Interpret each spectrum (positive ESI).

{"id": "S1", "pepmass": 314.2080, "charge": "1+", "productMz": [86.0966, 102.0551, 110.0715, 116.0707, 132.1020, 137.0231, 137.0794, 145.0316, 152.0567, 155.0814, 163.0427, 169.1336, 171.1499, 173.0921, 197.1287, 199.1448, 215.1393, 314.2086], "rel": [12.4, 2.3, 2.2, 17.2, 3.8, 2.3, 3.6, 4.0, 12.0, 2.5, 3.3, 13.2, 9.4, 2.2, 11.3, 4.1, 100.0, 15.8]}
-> [M+H]+ of C15H27N3O4; a weak lead is Val-Pro-Val, CC(C)C(N)C(=O)N1CCCC1C(=O)NC(C(=O)O)C(C)C or something close to it. Retention time: 86 s.
Possible structures for C15H27N3O4 [M+H]+ (probability): 0.70 Val-Pro-Val, CC(C)C(N)C(=O)N1CCCC1C(=O)NC(C(=O)O)C(C)C; 0.30 none of these
Peak formulas, by exact mass: 314.2086: C15H28N3O4+ precursor; 215.1393: C10H19N2O3+ (C5H9NO lost); 199.1448: C10H19N2O2+ (C5H9NO2 lost); 197.1287: C10H17N2O2+ (C5H11NO2 lost); 171.1499: C9H19N2O+ (C6H9NO3 lost); 169.1336: C9H17N2O+ (C6H11NO3 lost); 116.0707: C5H10NO2+ (C10H18N2O2 lost); 86.0966: C5H12N+

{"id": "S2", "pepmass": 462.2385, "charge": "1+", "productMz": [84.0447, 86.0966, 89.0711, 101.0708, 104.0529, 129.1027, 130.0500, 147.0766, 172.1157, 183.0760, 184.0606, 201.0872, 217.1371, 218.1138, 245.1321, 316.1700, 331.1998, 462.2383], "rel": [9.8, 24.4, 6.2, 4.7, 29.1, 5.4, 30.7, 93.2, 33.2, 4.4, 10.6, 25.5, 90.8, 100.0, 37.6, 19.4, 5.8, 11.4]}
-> Ion C19H36N5O6S+, likely [M+H]+ of C19H35N5O6S; structure open. Retention time: 88 s.
Peak formulas, by exact mass: 462.2383: C19H36N5O6S+ precursor; 316.1700: C14H26N3O3S+ (C5H10N2O3 lost); 218.1138: C8H16N3O4+; 217.1371: C10H21N2OS+; 201.0872: C8H13N2O4+; 184.0606: C8H10NO4+; 183.0760: C8H11N2O3+; 172.1157: C9H18NS+; 147.0766: C5H11N2O3+; 130.0500: C5H8NO3+; 129.1027: C6H13N2O+; 104.0529: C4H10NS+; 101.0708: C4H9N2O+; 89.0711: C3H9N2O+; 86.0966: C5H12N+; 84.0447: C4H6NO+

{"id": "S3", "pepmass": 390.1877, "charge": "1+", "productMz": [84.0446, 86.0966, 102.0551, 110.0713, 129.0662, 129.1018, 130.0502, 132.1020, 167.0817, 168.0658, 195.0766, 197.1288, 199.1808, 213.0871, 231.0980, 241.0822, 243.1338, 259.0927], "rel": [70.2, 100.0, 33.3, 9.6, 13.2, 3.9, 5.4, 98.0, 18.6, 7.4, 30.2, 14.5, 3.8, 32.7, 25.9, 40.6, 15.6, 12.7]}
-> [M+H]+ of C16H27N3O8; a weak lead is Glu-Glu-Leu, CC(C)CC(NC(=O)C(CCC(=O)O)NC(=O)C(N)CCC(=O)O)C(=O)O or something close to it. Class: Polypeptides. Retention time: 89 s.
Possible structures for C16H27N3O8 [M+H]+ (probability): 0.34 Glu-Glu-Leu, CC(C)CC(NC(=O)C(CCC(=O)O)NC(=O)C(N)CCC(=O)O)C(=O)O; 0.10 Glu-Glu-Ile, CCC(C)C(NC(=O)C(CCC(=O)O)NC(=O)C(N)CCC(=O)O)C(=O)O; 0.56 none of these
Peak formulas, by exact mass: 259.0927: C10H15N2O6+ (C6H13NO2 lost); 243.1338: C11H19N2O4+ (C5H9NO4 lost); 241.0822: C10H13N2O5+ (C6H15NO3 lost); 231.0980: C9H15N2O5+ (C7H13NO3 lost); 213.0871: C9H13N2O4+ (C7H15NO4 lost); 197.1288: C10H17N2O2+ (C6H11NO6 lost); 195.0766: C9H11N2O3+ (C7H17NO5 lost); 168.0658: C8H10NO3+; 167.0817: C8H11N2O2+; 132.1020: C6H14NO2+; 130.0502: C5H8NO3+; 129.0662: C5H9N2O2+; 110.0713: C5H8N3+; 102.0551: C4H8NO2+; 86.0966: C5H12N+; 84.0446: C4H6NO+

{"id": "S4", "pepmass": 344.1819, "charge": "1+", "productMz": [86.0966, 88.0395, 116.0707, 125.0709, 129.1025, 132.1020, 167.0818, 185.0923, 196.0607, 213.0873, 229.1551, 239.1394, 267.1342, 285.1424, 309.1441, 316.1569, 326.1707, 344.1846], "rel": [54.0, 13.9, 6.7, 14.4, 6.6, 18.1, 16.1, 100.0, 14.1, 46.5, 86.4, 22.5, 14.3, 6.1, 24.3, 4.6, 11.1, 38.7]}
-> [M+H]+ of C15H25N3O6; a weak lead is Asp-Pro-Ile, CCC(C)C(NC(=O)C1CCCN1C(=O)C(N)CC(=O)O)C(=O)O or something close to it. Retention time: 90 s.
Possible structures for C15H25N3O6 [M+H]+ (probability): 0.34 Asp-Pro-Ile, CCC(C)C(NC(=O)C1CCCN1C(=O)C(N)CC(=O)O)C(=O)O; 0.16 Asp-Pro-Leu, CC(C)CC(NC(=O)C1CCCN1C(=O)C(N)CC(=O)O)C(=O)O; 0.50 none of these
Peak formulas, by exact mass: 344.1846: C15H26N3O6+ precursor; 326.1707: C15H24N3O5+ (H2O lost); 309.1441: C15H21N2O5+ (H2O + NH3 lost); 267.1342: C13H19N2O4+ (C2H7NO2 lost); 239.1394: C12H19N2O3+ (C3H7NO3 lost); 229.1551: C11H21N2O3+ (C4H5NO3 lost); 213.0873: C9H13N2O4+ (C6H13NO2 lost); 196.0607: C9H10NO4+ (C6H16N2O2 lost); 185.0923: C8H13N2O3+ (C7H13NO3 lost); 167.0818: C8H11N2O2+ (C7H15NO4 lost); 132.1020: C6H14NO2+; 129.1025: C6H13N2O+; 125.0709: C6H9N2O+; 116.0707: C5H10NO2+; 88.0395: C3H6NO2+; 86.0966: C5H12N+

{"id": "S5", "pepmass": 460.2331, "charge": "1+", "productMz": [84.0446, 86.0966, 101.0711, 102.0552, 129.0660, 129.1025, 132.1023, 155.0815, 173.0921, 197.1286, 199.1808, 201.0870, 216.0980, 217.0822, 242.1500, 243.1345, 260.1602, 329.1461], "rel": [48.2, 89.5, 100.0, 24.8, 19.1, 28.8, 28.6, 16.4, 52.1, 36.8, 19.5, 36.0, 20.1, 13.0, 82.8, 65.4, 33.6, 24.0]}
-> By mass alone: 173.0921 C7H13N2O3+, 155.0815 C7H11N2O2+, 132.1023 C6H14NO2+, 129.1025 C6H13N2O+, 129.0660 C5H9N2O2+, 102.0552 C4H8NO2+, 101.0711 C4H9N2O+, 86.0966 C5H12N+, 84.0446 C4H6NO+. Retention time: 92 s.

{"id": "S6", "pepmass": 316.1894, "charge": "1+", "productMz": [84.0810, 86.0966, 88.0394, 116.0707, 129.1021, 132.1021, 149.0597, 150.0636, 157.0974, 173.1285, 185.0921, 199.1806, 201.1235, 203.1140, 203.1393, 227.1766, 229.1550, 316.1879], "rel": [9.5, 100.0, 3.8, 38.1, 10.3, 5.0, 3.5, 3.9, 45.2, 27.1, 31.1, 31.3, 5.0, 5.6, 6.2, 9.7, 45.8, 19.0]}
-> Ion C14H26N3O5+, likely [M+H]+ of C14H25N3O5; structure open. Retention time: 93 s.
Possible structures for C14H25N3O5 [M+H]+ (probability): 0.05 Ile-Ser-Pro, CCC(C)C(N)C(=O)NC(CO)C(=O)N1CCCC1C(=O)O; 0.04 Ser-Leu-Pro, CC(C)CC(NC(=O)C(N)CO)C(=O)N1CCCC1C(=O)O; 0.03 Ser-Ile-Pro, CCC(C)C(NC(=O)C(N)CO)C(=O)N1CCCC1C(=O)O; 0.03 Leu-Ser-Pro, CC(C)CC(N)C(=O)NC(CO)C(=O)N1CCCC1C(=O)O; 0.85 none of these
Peak formulas, by exact mass: 316.1879: C14H26N3O5+ precursor; 229.1550: C11H21N2O3+ (C3H5NO2 lost); 227.1766: C12H23N2O2+ (C2H3NO3 lost); 203.1393: C9H19N2O3+ (C5H7NO2 lost); 201.1235: C9H17N2O3+ (C5H9NO2 lost); 199.1806: C11H23N2O+ (C3H3NO4 lost); 185.0921: C8H13N2O3+ (C6H13NO2 lost); 173.1285: C8H17N2O2+ (C6H9NO3 lost); 157.0974: C7H13N2O2+ (C7H13NO3 lost); 132.1021: C6H14NO2+ (C8H12N2O3 lost); 129.1021: C6H13N2O+ (C8H13NO4 lost); 116.0707: C5H10NO2+; 86.0966: C5H12N+; 84.0810: C5H10N+

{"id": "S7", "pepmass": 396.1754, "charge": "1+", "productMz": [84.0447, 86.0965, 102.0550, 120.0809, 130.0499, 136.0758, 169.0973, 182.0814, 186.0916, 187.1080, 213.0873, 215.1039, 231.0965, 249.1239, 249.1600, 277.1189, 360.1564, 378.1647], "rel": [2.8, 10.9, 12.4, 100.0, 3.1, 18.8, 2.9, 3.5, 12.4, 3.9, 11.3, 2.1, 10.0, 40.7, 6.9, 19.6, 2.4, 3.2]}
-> [M+H]+ of C18H25N3O7; a weak lead is Phe-Glu-Thr, CC(O)C(NC(=O)C(CCC(=O)O)NC(=O)C(N)Cc1ccccc1)C(=O)O or something close to it. Retention time: 94 s.
Possible structures for C18H25N3O7 [M+H]+ (probability): 0.40 Phe-Glu-Thr, CC(O)C(NC(=O)C(CCC(=O)O)NC(=O)C(N)Cc1ccccc1)C(=O)O; 0.20 Glu-Phe-Thr, CC(O)C(NC(=O)C(Cc1ccccc1)NC(=O)C(N)CCC(=O)O)C(=O)O; 0.40 none of these
Peak formulas, by exact mass: 277.1189: C14H17N2O4+ (C4H9NO3 lost); 249.1600: C14H21N2O2+ (C4H5NO5 lost); 249.1239: C13H17N2O3+ (C5H9NO4 lost); 213.0873: C9H13N2O4+ (C9H13NO3 lost); 186.0916: C12H12NO+; 136.0758: C8H10NO+; 120.0809: C8H10N+; 102.0550: C4H8NO2+; 86.0965: C5H12N+

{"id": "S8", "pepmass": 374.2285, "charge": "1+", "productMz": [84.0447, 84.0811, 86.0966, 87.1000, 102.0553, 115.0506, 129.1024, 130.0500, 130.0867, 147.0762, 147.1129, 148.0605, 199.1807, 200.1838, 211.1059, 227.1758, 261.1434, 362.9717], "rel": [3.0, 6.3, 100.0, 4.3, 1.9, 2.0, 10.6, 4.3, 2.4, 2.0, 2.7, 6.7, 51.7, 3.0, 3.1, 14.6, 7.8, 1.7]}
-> [M+H]+ of C17H31N3O6; a weak lead is Ile-Ile-Glu, CCC(C)C(N)C(=O)NC(C(=O)NC(CCC(=O)O)C(=O)O)C(C)CC or something close to it. Retention time: 94 s.
Possible structures for C17H31N3O6 [M+H]+ (probability): 0.16 Ile-Ile-Glu, CCC(C)C(N)C(=O)NC(C(=O)NC(CCC(=O)O)C(=O)O)C(C)CC; 0.10 Leu-Leu-Glu, CC(C)CC(N)C(=O)NC(CC(C)C)C(=O)NC(CCC(=O)O)C(=O)O; 0.07 Ile-Leu-Glu, CCC(C)C(N)C(=O)NC(CC(C)C)C(=O)NC(CCC(=O)O)C(=O)O; 0.05 Leu-Ile-Glu, CCC(C)C(NC(=O)C(N)CC(C)C)C(=O)NC(CCC(=O)O)C(=O)O; 0.62 none of these
Peak formulas, by exact mass: 227.1758: C12H23N2O2+ (C5H9NO4 lost); 199.1807: C11H23N2O+ (C6H9NO5 lost); 148.0605: C5H10NO4+; 130.0500: C5H8NO3+; 129.1024: C6H13N2O+; 86.0966: C5H12N+; 84.0811: C5H10N+

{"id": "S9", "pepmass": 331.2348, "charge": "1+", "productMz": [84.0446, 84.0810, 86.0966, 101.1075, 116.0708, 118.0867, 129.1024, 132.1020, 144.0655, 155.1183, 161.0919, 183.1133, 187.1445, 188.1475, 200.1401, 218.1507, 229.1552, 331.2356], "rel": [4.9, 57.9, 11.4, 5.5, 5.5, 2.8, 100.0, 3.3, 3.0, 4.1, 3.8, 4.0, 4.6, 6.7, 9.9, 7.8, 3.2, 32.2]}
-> Ion C15H31N4O4+, likely [M+H]+ of C15H30N4O4; structure open. Retention time: 95 s.
Possible structures for C15H30N4O4 [M+H]+ (probability): 0.10 Ile-Lys-Ala, CCC(C)C(N)C(=O)NC(CCCCN)C(=O)NC(C)C(=O)O; 0.03 Leu-Lys-Ala, CC(C)CC(N)C(=O)NC(CCCCN)C(=O)NC(C)C(=O)O; 0.87 none of these
Peak formulas, by exact mass: 331.2356: C15H31N4O4+ precursor; 218.1507: C9H20N3O3+ (C6H11NO lost); 200.1401: C9H18N3O2+ (C6H13NO2 lost); 187.1445: C9H19N2O2+ (C6H12N2O2 lost); 155.1183: C8H15N2O+ (C7H16N2O3 lost); 129.1024: C6H13N2O+; 116.0708: C5H10NO2+; 101.1075: C5H13N2+; 86.0966: C5H12N+; 84.0810: C5H10N+; 84.0446: C4H6NO+

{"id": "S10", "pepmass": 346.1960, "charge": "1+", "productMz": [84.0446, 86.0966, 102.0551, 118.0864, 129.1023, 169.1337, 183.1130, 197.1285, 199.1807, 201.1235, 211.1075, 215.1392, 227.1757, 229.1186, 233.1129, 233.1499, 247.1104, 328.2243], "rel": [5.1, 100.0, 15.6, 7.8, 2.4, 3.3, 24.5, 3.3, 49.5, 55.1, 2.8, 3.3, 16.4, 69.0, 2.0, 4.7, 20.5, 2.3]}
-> By mass alone: 118.0864 C5H12NO2+, 102.0551 C4H8NO2+, 86.0966 C5H12N+, 84.0446 C4H6NO+. Retention time: 96 s.

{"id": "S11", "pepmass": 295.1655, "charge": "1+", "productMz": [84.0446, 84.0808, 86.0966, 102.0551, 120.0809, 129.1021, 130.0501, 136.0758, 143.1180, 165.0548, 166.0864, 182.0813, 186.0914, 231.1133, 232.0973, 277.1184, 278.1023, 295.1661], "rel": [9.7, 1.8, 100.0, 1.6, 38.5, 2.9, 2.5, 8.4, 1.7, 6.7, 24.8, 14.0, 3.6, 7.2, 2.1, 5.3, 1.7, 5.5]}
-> [M+H]+ of C15H22N2O4; a weak lead is H-Leu-Tyr-OH, CC(C)CC(N)C(=O)NC(Cc1ccc(O)cc1)C(=O)O or something close to it. Retention time: 97 s.
Possible structures for C15H22N2O4 [M+H]+ (probability): 0.56 H-Leu-Tyr-OH, CC(C)CC(N)C(=O)NC(Cc1ccc(O)cc1)C(=O)O; 0.11 Ile-Tyr, CCC(C)C(N)C(=O)NC(Cc1ccc(O)cc1)C(=O)O; 0.33 none of these
Peak formulas, by exact mass: 295.1661: C15H23N2O4+ precursor; 231.1133: C13H15N2O2+ (C2H8O2 lost); 182.0813: C9H12NO3+ (C6H11NO lost); 166.0864: C9H12NO2+ (C6H11NO2 lost); 165.0548: C9H9O3+ (C6H14N2O lost); 136.0758: C8H10NO+ (C7H13NO3 lost); 120.0809: C8H10N+ (C7H13NO4 lost); 86.0966: C5H12N+; 84.0446: C4H6NO+

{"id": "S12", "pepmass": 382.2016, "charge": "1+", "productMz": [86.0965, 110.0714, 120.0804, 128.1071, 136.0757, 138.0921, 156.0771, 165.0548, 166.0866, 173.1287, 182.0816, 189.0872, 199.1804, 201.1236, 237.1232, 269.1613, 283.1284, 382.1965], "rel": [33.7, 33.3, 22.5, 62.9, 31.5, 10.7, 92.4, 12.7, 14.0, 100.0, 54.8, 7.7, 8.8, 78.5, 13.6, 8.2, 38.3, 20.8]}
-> By mass alone: 173.1287 C8H17N2O2+, 156.0771 C6H10N3O2+, 138.0921 C8H12NO+, 136.0757 C8H10NO+, 128.1071 C7H14NO+, 120.0804 C8H10N+, 110.0714 C5H8N3+, 86.0965 C5H12N+. Retention time: 97 s.

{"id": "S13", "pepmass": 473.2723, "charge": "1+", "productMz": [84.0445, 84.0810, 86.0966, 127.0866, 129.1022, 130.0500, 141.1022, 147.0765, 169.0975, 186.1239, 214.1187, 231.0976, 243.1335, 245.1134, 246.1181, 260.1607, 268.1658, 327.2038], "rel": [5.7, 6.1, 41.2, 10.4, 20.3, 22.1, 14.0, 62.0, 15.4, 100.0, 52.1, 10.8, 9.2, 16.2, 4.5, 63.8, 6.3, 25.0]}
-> Ion C20H37N6O7+, likely [M+H]+ of C20H36N6O7; structure open. Another ion of the same compound would help confirm this. Retention time: 98 s.
Peak formulas, by exact mass: 327.2038: C15H27N4O4+ (C5H10N2O3 lost); 268.1658: C13H22N3O3+; 260.1607: C11H22N3O4+; 245.1134: C10H17N2O5+; 243.1335: C11H19N2O4+; 231.0976: C9H15N2O5+; 214.1187: C9H16N3O3+; 186.1239: C8H16N3O2+; 169.0975: C8H13N2O2+; 147.0765: C5H11N2O3+; 141.1022: C7H13N2O+; 130.0500: C5H8NO3+; 129.1022: C6H13N2O+; 127.0866: C6H11N2O+; 86.0966: C5H12N+; 84.0810: C5H10N+; 84.0445: C4H6NO+

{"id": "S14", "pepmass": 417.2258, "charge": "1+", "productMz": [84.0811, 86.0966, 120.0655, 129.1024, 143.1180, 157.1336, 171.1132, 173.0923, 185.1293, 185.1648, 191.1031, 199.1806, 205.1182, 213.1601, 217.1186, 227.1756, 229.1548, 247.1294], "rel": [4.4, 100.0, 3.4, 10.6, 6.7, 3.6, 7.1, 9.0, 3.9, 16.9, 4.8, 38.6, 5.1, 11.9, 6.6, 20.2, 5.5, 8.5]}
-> By mass alone: 173.0923 C7H13N2O3+, 171.1132 C8H15N2O2+, 143.1180 C7H15N2O+, 129.1024 C6H13N2O+, 86.0966 C5H12N+. Retention time: 98 s.

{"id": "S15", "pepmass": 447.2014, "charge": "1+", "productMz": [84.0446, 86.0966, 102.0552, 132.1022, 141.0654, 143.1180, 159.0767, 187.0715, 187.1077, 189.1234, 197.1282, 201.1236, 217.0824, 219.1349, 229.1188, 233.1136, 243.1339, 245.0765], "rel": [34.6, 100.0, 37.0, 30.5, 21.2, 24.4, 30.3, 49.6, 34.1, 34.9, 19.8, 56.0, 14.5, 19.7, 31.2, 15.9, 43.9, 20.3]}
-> By mass alone: 159.0767 C6H11N2O3+, 143.1180 C7H15N2O+, 141.0654 C6H9N2O2+, 132.1022 C6H14NO2+, 102.0552 C4H8NO2+, 86.0966 C5H12N+, 84.0446 C4H6NO+. Retention time: 99 s.

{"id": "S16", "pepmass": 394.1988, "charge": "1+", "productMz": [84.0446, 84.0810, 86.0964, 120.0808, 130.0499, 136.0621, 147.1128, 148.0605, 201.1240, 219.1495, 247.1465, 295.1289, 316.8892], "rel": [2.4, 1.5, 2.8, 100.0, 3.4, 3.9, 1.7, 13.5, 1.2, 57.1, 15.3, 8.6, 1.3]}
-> [M+H]+ of C19H27N3O6; probably Val-Phe-Glu, CC(C)C(N)C(=O)NC(Cc1ccccc1)C(=O)NC(CCC(=O)O)C(=O)O or a near isomer. Class: Polypeptides. Retention time: 100 s.
Possible structures for C19H27N3O6 [M+H]+ (probability): 0.70 Val-Phe-Glu, CC(C)C(N)C(=O)NC(Cc1ccccc1)C(=O)NC(CCC(=O)O)C(=O)O; 0.04 Phe-Val-Glu, CC(C)C(NC(=O)C(N)Cc1ccccc1)C(=O)NC(CCC(=O)O)C(=O)O; 0.26 none of these
Peak formulas, by exact mass: 295.1289: C14H19N2O5+ (C5H9NO lost); 219.1495: C13H19N2O+ (C6H9NO5 lost); 148.0605: C5H10NO4+; 120.0808: C8H10N+

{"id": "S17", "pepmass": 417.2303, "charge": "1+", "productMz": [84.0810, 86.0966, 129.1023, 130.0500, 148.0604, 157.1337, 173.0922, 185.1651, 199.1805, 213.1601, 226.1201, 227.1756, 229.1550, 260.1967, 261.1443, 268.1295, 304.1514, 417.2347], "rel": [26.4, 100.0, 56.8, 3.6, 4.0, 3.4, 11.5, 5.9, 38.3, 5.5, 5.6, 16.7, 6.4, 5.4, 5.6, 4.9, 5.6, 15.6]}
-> By mass alone: 173.0922 C7H13N2O3+, 129.1023 C6H13N2O+, 86.0966 C5H12N+, 84.0810 C5H10N+. Retention time: 101 s.

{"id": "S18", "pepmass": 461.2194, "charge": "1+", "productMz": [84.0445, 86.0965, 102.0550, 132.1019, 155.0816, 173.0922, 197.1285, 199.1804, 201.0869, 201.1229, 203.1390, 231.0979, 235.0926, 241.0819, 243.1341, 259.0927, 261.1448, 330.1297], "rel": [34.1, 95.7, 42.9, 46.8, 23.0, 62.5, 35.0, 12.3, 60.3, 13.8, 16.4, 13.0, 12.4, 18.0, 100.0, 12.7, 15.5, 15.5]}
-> By mass alone: 173.0922 C7H13N2O3+, 155.0816 C7H11N2O2+, 132.1019 C6H14NO2+, 102.0550 C4H8NO2+, 86.0965 C5H12N+, 84.0445 C4H6NO+. Retention time: 102 s.

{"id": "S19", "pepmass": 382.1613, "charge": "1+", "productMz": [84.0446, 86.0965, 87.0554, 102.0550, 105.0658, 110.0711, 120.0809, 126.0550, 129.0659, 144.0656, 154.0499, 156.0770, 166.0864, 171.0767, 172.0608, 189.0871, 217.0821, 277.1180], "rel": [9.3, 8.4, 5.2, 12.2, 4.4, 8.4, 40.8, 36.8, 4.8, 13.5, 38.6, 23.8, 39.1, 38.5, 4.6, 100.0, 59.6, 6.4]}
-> [M+H]+ of C17H23N3O7; probably Ser-Glu-Phe, NC(CO)C(=O)NC(CCC(=O)O)C(=O)NC(Cc1ccccc1)C(=O)O or a near isomer. Retention time: 103 s.
Possible structures for C17H23N3O7 [M+H]+ (probability): 0.75 Ser-Glu-Phe, NC(CO)C(=O)NC(CCC(=O)O)C(=O)NC(Cc1ccccc1)C(=O)O; 0.25 none of these
Peak formulas, by exact mass: 277.1180: C14H17N2O4+ (C3H7NO3 lost); 217.0821: C8H13N2O5+ (C9H11NO2 lost); 189.0871: C7H13N2O4+ (C10H11NO3 lost); 172.0608: C7H10NO4+; 171.0767: C7H11N2O3+; 166.0864: C9H12NO2+; 156.0770: C6H10N3O2+; 154.0499: C7H8NO3+; 144.0656: C6H10NO3+; 129.0659: C5H9N2O2+; 126.0550: C6H8NO2+; 120.0809: C8H10N+; 110.0711: C5H8N3+; 105.0658: C3H9N2O2+; 102.0550: C4H8NO2+; 87.0554: C3H7N2O+; 86.0965: C5H12N+; 84.0446: C4H6NO+

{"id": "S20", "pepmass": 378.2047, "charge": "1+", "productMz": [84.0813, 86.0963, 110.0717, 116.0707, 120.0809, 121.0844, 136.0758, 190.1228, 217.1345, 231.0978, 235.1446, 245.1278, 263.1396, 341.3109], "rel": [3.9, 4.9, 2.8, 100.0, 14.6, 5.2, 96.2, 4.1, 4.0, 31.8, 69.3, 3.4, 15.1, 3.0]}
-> [M+H]+ of C19H27N3O5; a weak lead is Tyr-Val-Pro, CC(C)C(NC(=O)C(N)Cc1ccc(O)cc1)C(=O)N1CCCC1C(=O)O or something close to it. Class: Carboxylic acids and derivatives. Retention time: 103 s.
Possible structures for C19H27N3O5 [M+H]+ (probability): 0.27 Val-Tyr-Pro, CC(C)C(N)C(=O)NC(Cc1ccc(O)cc1)C(=O)N1CCCC1C(=O)O; 0.20 Tyr-Val-Pro, CC(C)C(NC(=O)C(N)Cc1ccc(O)cc1)C(=O)N1CCCC1C(=O)O; 0.53 none of these
Peak formulas, by exact mass: 263.1396: C14H19N2O3+ (C5H9NO2 lost); 235.1446: C13H19N2O2+ (C6H9NO3 lost); 231.0978: C9H15N2O5+ (C10H13N lost); 217.1345: C13H17N2O+ (C6H11NO4 lost); 190.1228: C12H16NO+ (C7H12N2O4 lost); 136.0758: C8H10NO+; 120.0809: C8H10N+; 116.0707: C5H10NO2+; 86.0963: C5H12N+

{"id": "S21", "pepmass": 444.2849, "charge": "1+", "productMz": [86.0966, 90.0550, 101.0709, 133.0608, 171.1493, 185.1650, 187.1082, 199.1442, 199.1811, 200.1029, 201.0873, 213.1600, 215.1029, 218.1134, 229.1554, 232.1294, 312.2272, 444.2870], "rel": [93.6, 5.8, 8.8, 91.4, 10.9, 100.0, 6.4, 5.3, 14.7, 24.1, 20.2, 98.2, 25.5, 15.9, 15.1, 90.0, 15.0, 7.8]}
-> By mass alone: 171.1493 C9H19N2O+, 101.0709 C4H9N2O+, 90.0550 C3H8NO2+, 86.0966 C5H12N+. Retention time: 105 s.

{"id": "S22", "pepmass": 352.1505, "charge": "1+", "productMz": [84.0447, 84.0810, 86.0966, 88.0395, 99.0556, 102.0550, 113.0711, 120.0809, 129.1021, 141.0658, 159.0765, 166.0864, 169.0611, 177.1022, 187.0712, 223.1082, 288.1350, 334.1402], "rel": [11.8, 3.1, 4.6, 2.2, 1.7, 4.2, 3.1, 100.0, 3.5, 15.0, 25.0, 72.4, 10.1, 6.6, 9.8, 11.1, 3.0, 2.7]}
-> [M+H]+ of C16H21N3O6; probably Glu-Gly-Phe, NC(CCC(=O)O)C(=O)NCC(=O)NC(Cc1ccccc1)C(=O)O or a near isomer. Retention time: 105 s.
Possible structures for C16H21N3O6 [M+H]+ (probability): 0.74 Glu-Gly-Phe, NC(CCC(=O)O)C(=O)NCC(=O)NC(Cc1ccccc1)C(=O)O; 0.26 none of these
Peak formulas, by exact mass: 223.1082: C11H15N2O3+ (C5H7NO3 lost); 187.0712: C7H11N2O4+ (C9H11NO2 lost); 177.1022: C10H13N2O+ (C6H9NO5 lost); 169.0611: C7H9N2O3+ (C9H13NO3 lost); 166.0864: C9H12NO2+ (C7H10N2O4 lost); 159.0765: C6H11N2O3+ (C10H11NO3 lost); 141.0658: C6H9N2O2+; 120.0809: C8H10N+; 102.0550: C4H8NO2+; 86.0966: C5H12N+; 84.0447: C4H6NO+

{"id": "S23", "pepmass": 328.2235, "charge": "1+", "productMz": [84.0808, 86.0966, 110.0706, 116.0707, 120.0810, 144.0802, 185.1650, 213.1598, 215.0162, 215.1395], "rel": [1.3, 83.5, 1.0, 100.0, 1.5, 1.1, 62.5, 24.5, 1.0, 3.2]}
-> [M+H]+ of C16H29N3O4; a weak lead is Leu-Val-Pro, CC(C)CC(N)C(=O)NC(C(=O)N1CCCC1C(=O)O)C(C)C or something close to it. Retention time: 105 s.
Possible structures for C16H29N3O4 [M+H]+ (probability): 0.10 Ile-Val-Pro, CCC(C)C(N)C(=O)NC(C(=O)N1CCCC1C(=O)O)C(C)C; 0.08 Val-Ile-Pro, CCC(C)C(NC(=O)C(N)C(C)C)C(=O)N1CCCC1C(=O)O; 0.06 Leu-Val-Pro, CC(C)CC(N)C(=O)NC(C(=O)N1CCCC1C(=O)O)C(C)C; 0.04 Val-Leu-Pro, CC(C)CC(NC(=O)C(N)C(C)C)C(=O)N1CCCC1C(=O)O; 0.72 none of these
Peak formulas, by exact mass: 213.1598: C11H21N2O2+ (C5H9NO2 lost); 185.1650: C10H21N2O+ (C6H9NO3 lost); 116.0707: C5H10NO2+; 86.0966: C5H12N+

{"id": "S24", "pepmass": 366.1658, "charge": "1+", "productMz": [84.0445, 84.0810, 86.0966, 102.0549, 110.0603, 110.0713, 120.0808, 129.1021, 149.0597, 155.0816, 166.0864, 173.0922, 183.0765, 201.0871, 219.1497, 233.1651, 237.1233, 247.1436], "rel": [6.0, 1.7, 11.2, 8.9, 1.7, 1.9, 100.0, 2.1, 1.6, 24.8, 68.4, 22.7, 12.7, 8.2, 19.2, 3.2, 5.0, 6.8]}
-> [M+H]+ of C17H23N3O6; a weak lead is Glu-Ala-Phe, CC(NC(=O)C(N)CCC(=O)O)C(=O)NC(Cc1ccccc1)C(=O)O or something close to it. Retention time: 107 s.
Possible structures for C17H23N3O6 [M+H]+ (probability): 0.42 Glu-Ala-Phe, CC(NC(=O)C(N)CCC(=O)O)C(=O)NC(Cc1ccccc1)C(=O)O; 0.58 none of these
Peak formulas, by exact mass: 247.1436: C14H19N2O2+ (C3H5NO4 lost); 237.1233: C12H17N2O3+ (C5H7NO3 lost); 219.1497: C13H19N2O+ (C4H5NO5 lost); 201.0871: C8H13N2O4+ (C9H11NO2 lost); 183.0765: C8H11N2O3+ (C9H13NO3 lost); 173.0922: C7H13N2O3+ (C10H11NO3 lost); 166.0864: C9H12NO2+; 155.0816: C7H11N2O2+; 120.0808: C8H10N+; 102.0549: C4H8NO2+; 86.0966: C5H12N+; 84.0445: C4H6NO+

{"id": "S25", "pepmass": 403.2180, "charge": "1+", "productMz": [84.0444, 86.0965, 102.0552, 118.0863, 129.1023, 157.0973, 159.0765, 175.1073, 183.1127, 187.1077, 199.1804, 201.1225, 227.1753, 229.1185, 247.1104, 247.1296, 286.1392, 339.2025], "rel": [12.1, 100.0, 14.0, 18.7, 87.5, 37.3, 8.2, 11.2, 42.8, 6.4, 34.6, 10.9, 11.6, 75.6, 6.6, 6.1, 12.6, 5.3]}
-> Best ion formula, uncertain: C17H31N4O7+. Retention time: 108 s.
Peak formulas, by exact mass: 339.2025: C16H27N4O4+ (CH2O2 + H2O lost); 286.1392: C12H20N3O5+ (C5H11NO2 lost); 247.1296: C10H19N2O5+ (C7H12N2O2 lost); 229.1185: C10H17N2O4+ (C7H14N2O3 lost); 227.1753: C12H23N2O2+ (C5H8N2O5 lost); 199.1804: C11H23N2O+; 187.1077: C8H15N2O3+; 183.1127: C9H15N2O2+; 175.1073: C7H15N2O3+; 159.0765: C6H11N2O3+; 157.0973: C7H13N2O2+; 129.1023: C6H13N2O+; 118.0863: C5H12NO2+; 102.0552: C4H8NO2+; 86.0965: C5H12N+; 84.0444: C4H6NO+

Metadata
Species: Bacillus subtilis
Acquired on: Q Exactive
Preparation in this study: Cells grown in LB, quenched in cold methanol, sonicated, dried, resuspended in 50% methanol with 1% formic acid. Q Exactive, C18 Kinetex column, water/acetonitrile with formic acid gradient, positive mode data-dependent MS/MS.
Study: Bacillus-Fungus interaction IV
Repository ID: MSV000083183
